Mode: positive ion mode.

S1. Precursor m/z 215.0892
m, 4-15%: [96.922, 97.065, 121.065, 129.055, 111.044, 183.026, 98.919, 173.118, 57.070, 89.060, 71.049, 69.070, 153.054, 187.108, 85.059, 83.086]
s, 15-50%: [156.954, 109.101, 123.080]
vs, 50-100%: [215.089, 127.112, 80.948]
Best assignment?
Best ion formula, uncertain: C8H16NaO5+. This spectrum alone may not be enough to confirm it. Confidence 0.74. RT = 3.8 min.
Peak assignments: 57.070 = C4H9+; 69.070 = C5H9+; 71.049 = C4H7O+; 83.086 = C6H11+; 89.060 = C4H9O2+; 97.065 = C6H9O+; 111.044 = C6H7O2+; 121.065 = C8H9O+ loss of H7NaO4; 123.080 = C8H11O+ loss of H5NaO4; 129.055 = C6H9O3+ loss of C2H7NaO2; 215.089 = C8H16NaO5+ precursor

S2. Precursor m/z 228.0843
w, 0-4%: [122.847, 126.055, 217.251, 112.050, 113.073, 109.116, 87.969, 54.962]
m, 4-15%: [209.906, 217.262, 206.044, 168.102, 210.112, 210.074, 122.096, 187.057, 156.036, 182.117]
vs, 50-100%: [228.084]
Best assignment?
Best ion formula, uncertain: C8H15NNaO5+. This spectrum alone may not be enough to confirm it. RT = 3.8 min

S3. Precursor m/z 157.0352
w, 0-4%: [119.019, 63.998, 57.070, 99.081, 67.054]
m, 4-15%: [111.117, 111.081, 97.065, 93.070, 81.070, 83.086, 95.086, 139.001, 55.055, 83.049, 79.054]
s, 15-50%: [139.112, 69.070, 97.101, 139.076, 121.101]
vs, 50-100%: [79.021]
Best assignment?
Best ion formula, uncertain: C4H13O2S2+. Some main peaks are unassigned, so the spectrum may be mixed. RT = 3.8 min

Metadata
Listed for the study as a whole: Synechococcus, environmental samples
Acquired on: Q Exactive HF
Preparation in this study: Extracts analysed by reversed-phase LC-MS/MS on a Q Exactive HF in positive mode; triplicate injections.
Study design: Interlaboratory comparison of LC-MS/MS analysis of marine dissolved organic matter (DOM) and an algae extract. Samples include an algae extract, a marine DOM sample, and mixtures of the two at different ratios, with QC mix and water blanks.
Method: positive mode LC-MS/MS, Q Exactive HF
Data set: DOM Interlab-LCMS 2021 - Lab24
Tags: InterLab Study, DOM
Repository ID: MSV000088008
